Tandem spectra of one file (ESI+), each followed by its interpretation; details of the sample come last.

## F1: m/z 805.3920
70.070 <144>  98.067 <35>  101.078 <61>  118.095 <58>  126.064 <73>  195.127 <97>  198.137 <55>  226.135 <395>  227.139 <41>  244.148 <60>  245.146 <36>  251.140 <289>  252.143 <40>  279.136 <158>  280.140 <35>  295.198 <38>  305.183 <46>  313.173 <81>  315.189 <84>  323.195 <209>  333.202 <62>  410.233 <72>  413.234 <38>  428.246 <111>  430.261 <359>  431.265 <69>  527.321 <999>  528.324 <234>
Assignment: Ion C37H57N8O10S+, likely [M+H]+ of C37H56N8O10S; structure open. A better scan would help confirm this. tR 242 s.
Structure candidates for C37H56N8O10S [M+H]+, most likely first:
  CSCCC(N)C(=O)NC(Cc1ccccc1)C(=O)N1CCCC1C(=O)N1CCCC1C(=O)NC(CCC(N)=O)C(=O)NC(CO)C(=O)NC(C(=O)O)C(C)C (in silico) (15%)
  not listed (85%)
Peak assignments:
  305.183 = C13H21N8O+
  244.148 = C11H22N3OS+
  226.135 = C16H18O+•
  195.127 = C6H19N4OS+

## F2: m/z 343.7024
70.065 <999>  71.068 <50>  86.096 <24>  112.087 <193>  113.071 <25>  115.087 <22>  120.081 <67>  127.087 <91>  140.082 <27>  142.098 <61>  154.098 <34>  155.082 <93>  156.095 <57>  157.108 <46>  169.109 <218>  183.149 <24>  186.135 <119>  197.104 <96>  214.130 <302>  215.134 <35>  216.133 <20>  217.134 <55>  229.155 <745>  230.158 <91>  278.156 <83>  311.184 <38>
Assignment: Fragments with one fitting formula: 142.098 C6H12N3O+, 127.087 C6H11N2O+, 112.087 C5H10N3+, 70.065 C4H8N+. tR 246 s.

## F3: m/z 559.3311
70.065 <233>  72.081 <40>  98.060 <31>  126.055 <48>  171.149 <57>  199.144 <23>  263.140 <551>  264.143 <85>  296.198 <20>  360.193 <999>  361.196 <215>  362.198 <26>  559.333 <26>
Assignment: Likely CC(C)C(N)C(=O)NC(C(=O)N1CCCC1C(=O)N1CCCC1C(=O)NC(Cc1ccccc1)C(=O)O)C(C)C or a close isomer (C29H43N5O6, [M+H]+). Class: Polypeptides. The selected precursor is its M+1 isotope peak. tR 251 s.

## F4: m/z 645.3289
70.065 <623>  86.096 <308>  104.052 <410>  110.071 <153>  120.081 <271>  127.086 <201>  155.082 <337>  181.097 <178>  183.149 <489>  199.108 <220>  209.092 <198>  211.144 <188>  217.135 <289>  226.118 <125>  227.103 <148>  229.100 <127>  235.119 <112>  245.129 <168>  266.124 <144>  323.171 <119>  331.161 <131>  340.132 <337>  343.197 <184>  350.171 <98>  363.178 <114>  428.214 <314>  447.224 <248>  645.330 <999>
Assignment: Ion C28H49N6O9S+, likely [M+H]+ of C28H48N6O9S; structure open. Class: Polypeptides. A better scan would help confirm this. tR 253 s.
Structure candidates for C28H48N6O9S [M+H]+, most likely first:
  CCC(C)C(NC(=O)C(CCSC)NC(=O)C1CCCN1C(=O)C(N)CCC(=O)O)C(=O)NCC(=O)NC(C(=O)O)C(C)C (29%)
  CSCCC(NC(=O)C1CCCN1C(=O)C(N)CCC(=O)O)C(=O)NC(CC(C)C)C(=O)NCC(=O)NC(C(=O)O)C(C)C (in silico) (5%)
  not listed (66%)
Peak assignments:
  645.330 = C28H49N6O9S+ precursor
  428.214 = C18H30N5O7+
  363.178 = C16H23N6O4+
  350.171 = C17H24N3O5+
  331.161 = C13H23N4O6+
  266.124 = C11H16N5O3+
  235.119 = C11H15N4O2+
  227.103 = C10H15N2O4+
  226.118 = C10H16N3O3+
  211.144 = C11H19N2O2+
  209.092 = C10H13N2O3+
  199.108 = C9H15N2O3+
  181.097 = C9H13N2O2+
  155.082 = C7H11N2O2+
  127.086 = C6H11N2O+
  110.071 = C5H8N3+
  104.052 = C4H10NS+
  86.096 = C5H12N+
  70.065 = C4H8N+

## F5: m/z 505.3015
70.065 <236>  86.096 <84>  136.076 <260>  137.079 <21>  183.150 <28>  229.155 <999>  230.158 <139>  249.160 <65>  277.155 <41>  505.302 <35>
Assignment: [M+H]+ of C26H40N4O6; a weak lead is CCC(C)C(NC(=O)C1CCCN1C(=O)C(NC(=O)C(N)Cc1ccc(O)cc1)C(C)CC)C(=O)O or something close to it. tR 254 s.
Peak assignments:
  505.302 = C26H41N4O6+ precursor
  277.155 = C15H21N2O3+
  249.160 = C14H21N2O2+
  229.155 = C11H21N2O3+
  136.076 = C8H10NO+
  86.096 = C5H12N+
  70.065 = C4H8N+

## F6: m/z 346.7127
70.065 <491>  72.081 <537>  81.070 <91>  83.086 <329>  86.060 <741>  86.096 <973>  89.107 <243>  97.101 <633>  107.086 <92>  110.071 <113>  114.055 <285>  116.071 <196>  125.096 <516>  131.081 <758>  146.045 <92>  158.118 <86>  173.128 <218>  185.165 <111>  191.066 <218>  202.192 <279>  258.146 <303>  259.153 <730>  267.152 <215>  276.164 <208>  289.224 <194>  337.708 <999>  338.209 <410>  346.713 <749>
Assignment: Fragments with one fitting formula: 131.081 C5H11N2O2+, 125.096 C8H13O+, 116.071 C5H10NO2+, 114.055 C5H8NO2+, 110.071 C5H8N3+, 107.086 C8H11+, 97.101 C7H13+, 89.107 C4H13N2+, 86.096 C5H12N+, 86.060 C4H8NO+, 83.086 C6H11+, 81.070 C6H9+, 72.081 C4H10N+, 70.065 C4H8N+. tR 255 s.

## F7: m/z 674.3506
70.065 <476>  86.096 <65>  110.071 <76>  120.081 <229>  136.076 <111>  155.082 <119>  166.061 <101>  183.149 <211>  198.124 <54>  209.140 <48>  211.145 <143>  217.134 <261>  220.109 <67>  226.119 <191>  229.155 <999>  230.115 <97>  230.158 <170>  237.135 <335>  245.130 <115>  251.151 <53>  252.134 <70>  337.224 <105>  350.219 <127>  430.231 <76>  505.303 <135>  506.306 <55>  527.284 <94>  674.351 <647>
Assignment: Ion formula probably C32H48N7O9+. tR 255 s.
Peak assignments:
  674.351 = C32H48N7O9+ precursor
  350.219 = C17H28N5O3+
  252.134 = C12H18N3O3+
  237.135 = C11H17N4O2+
  230.115 = C10H12N7+
  229.155 = C11H21N2O3+
  217.134 = C13H17N2O+
  211.145 = C11H19N2O2+
  209.140 = C10H17N4O+
  198.124 = C9H16N3O2+
  166.061 = C7H8N3O2+
  155.082 = C7H11N2O2+
  136.076 = C8H10NO+
  110.071 = C5H8N3+
  86.096 = C5H12N+
  70.065 = C4H8N+

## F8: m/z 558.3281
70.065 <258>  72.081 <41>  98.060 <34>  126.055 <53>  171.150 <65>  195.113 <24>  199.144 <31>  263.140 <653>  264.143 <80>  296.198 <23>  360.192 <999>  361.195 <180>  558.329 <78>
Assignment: Likely CC(C)C(N)C(=O)NC(C(=O)N1CCCC1C(=O)N1CCCC1C(=O)NC(Cc1ccccc1)C(=O)O)C(C)C or a close isomer (C29H43N5O6, [M+H]+). Class: Polypeptides. tR 256 s.
Structure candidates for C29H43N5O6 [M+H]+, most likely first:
  CC(C)C(N)C(=O)NC(C(=O)N1CCCC1C(=O)N1CCCC1C(=O)NC(Cc1ccccc1)C(=O)O)C(C)C (79%)
  not listed (21%)
Peak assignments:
  558.329 = C29H44N5O6+ precursor
  360.192 = C19H26N3O4+
  263.140 = C14H19N2O3+
  171.150 = C9H19N2O+
  126.055 = C6H8NO2+
  72.081 = C4H10N+
  70.065 = C4H8N+

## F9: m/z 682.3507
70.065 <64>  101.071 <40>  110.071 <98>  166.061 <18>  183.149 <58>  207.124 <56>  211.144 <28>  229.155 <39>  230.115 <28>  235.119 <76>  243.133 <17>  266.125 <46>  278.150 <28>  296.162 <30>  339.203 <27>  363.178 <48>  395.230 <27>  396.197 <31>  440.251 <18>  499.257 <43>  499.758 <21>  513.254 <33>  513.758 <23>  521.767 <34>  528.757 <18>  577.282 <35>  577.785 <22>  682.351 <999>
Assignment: Fragments with one fitting formula: 110.071 C5H8N3+, 101.071 C4H9N2O+, 70.065 C4H8N+. Tentative formulas, best first: C28H52N5O14+ (score 0.10, explains 90%). tR 256 s.

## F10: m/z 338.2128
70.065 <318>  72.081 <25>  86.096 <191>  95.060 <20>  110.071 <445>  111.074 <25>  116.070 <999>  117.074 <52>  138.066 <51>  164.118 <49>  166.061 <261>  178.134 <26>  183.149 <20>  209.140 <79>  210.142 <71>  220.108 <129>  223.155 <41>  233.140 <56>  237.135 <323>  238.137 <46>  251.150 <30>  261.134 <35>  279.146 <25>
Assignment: Fragments with one fitting formula: 138.066 C6H8N3O+, 116.070 C5H10NO2+, 110.071 C5H8N3+, 86.096 C5H12N+, 70.065 C4H8N+. tR 259 s.

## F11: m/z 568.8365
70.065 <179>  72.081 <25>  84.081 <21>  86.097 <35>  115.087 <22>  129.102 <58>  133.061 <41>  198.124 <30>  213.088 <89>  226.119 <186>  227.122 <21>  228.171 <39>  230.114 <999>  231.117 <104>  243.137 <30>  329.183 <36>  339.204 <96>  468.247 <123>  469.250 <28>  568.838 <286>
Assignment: Fragments with one fitting formula: 129.102 C6H13N2O+, 70.065 C4H8N+. tR 260 s.

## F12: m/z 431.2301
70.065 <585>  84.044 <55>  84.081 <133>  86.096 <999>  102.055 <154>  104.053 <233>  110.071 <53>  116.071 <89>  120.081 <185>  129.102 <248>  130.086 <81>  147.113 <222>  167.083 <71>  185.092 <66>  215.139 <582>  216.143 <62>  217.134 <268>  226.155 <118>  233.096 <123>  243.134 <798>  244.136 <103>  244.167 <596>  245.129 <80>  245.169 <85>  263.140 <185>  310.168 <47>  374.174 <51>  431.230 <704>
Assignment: Fragments with one fitting formula: 147.113 C6H15N2O2+, 130.086 C6H12NO2+, 129.102 C6H13N2O+, 116.071 C5H10NO2+, 110.071 C5H8N3+, 102.055 C4H8NO2+, 86.096 C5H12N+, 84.081 C5H10N+, 84.044 C4H6NO+, 70.065 C4H8N+. tR 261 s.

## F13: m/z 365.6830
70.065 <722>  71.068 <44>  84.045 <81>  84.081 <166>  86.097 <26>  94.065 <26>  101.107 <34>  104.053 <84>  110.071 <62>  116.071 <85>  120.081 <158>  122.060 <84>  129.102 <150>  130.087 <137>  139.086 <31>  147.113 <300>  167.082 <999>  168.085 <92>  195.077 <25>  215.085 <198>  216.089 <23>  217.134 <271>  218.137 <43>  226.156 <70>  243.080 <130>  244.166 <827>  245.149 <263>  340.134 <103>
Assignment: Fragments with one fitting formula: 130.087 C6H12NO2+, 129.102 C6H13N2O+, 122.060 C7H8NO+, 116.071 C5H10NO2+, 110.071 C5H8N3+, 84.081 C5H10N+, 84.045 C4H6NO+, 70.065 C4H8N+. tR 262 s.

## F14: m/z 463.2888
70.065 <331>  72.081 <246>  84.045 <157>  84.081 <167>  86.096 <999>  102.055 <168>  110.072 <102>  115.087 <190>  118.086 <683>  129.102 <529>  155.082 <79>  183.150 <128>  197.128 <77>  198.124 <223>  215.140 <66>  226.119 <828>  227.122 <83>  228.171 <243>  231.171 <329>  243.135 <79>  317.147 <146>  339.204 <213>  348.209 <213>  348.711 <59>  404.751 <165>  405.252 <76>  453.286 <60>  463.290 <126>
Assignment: Ion formula probably C22H40N4NaO5+. This spectrum alone may not be enough to confirm it. tR 263 s.
Peak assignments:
  317.147 = C15H22N2NaO4+
  243.135 = C14H20NaO2+
  228.171 = C14H23NNa+
  197.128 = C10H17N2O2+
  155.082 = C7H11N2O2+
  129.102 = C6H13N2O+
  118.086 = C5H12NO2+
  115.087 = C5H11N2O+
  110.072 = C5H8N3+
  102.055 = C4H8NO2+
  86.096 = C5H12N+
  84.081 = C5H10N+
  84.045 = C4H6NO+
  72.081 = C4H10N+
  70.065 = C4H8N+

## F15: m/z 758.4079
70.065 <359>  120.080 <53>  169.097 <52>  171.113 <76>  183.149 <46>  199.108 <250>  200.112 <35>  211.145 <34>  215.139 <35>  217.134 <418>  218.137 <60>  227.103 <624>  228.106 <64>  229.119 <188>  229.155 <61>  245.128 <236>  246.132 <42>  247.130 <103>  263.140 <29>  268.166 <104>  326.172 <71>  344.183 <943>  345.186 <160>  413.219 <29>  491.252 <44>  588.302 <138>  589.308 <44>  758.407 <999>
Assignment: Ion C37H56N7O10+, likely [M+H]+ of C37H55N7O10; structure open. Class: Carboxylic acids and derivatives. tR 264 s.
Structure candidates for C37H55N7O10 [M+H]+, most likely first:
  CC(NC(=O)C(N)C(C)C)C(=O)N1CCCC1C(=O)NC(Cc1ccccc1)C(=O)N1CCCC1C(=O)NC(CCC(=O)O)C(=O)NC(C(=O)O)C(C)C (in silico) (22%)
  not listed (78%)
Peak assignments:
  758.407 = C37H56N7O10+ precursor
  588.302 = C29H42N5O8+
  326.172 = C16H20N7O+
  268.166 = C15H24O4+•
  247.130 = C11H15N6O+
  245.128 = C14H17N2O2+
  229.155 = C11H21N2O3+
  217.134 = C13H17N2O+
  199.108 = C9H15N2O3+
  171.113 = C8H15N2O2+
  169.097 = C8H13N2O2+
  70.065 = C4H8N+

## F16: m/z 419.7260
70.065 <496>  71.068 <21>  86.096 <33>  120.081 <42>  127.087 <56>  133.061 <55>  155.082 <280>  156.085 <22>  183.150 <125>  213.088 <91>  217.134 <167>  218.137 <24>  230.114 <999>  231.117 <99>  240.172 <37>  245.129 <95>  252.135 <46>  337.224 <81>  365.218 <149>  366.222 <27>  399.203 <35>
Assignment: Fragments with one fitting formula: 155.082 C7H11N2O2+, 127.087 C6H11N2O+, 70.065 C4H8N+. tR 264 s.

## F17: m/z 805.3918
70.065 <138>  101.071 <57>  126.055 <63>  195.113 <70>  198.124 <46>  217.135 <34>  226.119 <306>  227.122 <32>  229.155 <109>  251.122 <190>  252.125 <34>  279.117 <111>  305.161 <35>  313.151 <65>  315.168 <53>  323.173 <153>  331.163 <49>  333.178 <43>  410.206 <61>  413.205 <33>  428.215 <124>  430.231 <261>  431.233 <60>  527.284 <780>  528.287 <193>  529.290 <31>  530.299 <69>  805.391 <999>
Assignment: Ion C37H57N8O10S+, likely [M+H]+ of C37H56N8O10S; structure open. tR 265 s.
Structure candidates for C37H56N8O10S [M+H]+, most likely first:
  CSCCC(N)C(=O)NC(Cc1ccccc1)C(=O)N1CCCC1C(=O)N1CCCC1C(=O)NC(CCC(N)=O)C(=O)NC(CO)C(=O)NC(C(=O)O)C(C)C (in silico) (19%)
  not listed (81%)
Peak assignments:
  805.391 = C37H57N8O10S+ precursor
  333.178 = C14H21N8O2+
  331.163 = C14H19N8O2+
  323.173 = C16H19N8+
  315.168 = C14H19N8O+
  305.161 = C15H21N4O3+
  229.155 = C11H21N2O3+
  226.119 = C10H16N3O3+
  198.124 = C9H16N3O2+
  126.055 = C6H8NO2+
  101.071 = C4H9N2O+
  70.065 = C4H8N+

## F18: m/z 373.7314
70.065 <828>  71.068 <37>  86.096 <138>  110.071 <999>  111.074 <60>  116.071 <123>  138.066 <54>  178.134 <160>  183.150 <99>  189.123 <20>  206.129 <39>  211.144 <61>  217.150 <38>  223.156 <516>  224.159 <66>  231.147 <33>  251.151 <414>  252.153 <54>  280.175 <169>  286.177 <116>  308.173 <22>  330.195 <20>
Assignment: Fragments with one fitting formula: 138.066 C6H8N3O+, 116.071 C5H10NO2+, 110.071 C5H8N3+, 86.096 C5H12N+, 70.065 C4H8N+. tR 266 s.

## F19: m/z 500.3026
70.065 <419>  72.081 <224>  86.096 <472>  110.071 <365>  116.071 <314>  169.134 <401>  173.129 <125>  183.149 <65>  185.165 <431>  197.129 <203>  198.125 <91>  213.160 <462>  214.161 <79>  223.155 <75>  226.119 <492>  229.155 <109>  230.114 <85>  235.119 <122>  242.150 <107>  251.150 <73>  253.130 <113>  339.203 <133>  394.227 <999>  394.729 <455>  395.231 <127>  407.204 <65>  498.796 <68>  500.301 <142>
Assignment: Fragments with one fitting formula: 169.134 C9H17N2O+, 116.071 C5H10NO2+, 110.071 C5H8N3+, 86.096 C5H12N+, 72.081 C4H10N+, 70.065 C4H8N+. tR 266 s.

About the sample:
Organism: Burkholderia
MS platform: impact
Time: 48 h
Medium: LB
Extract: solid-phase extraction
Study: Burkholderia trimethoprim LB
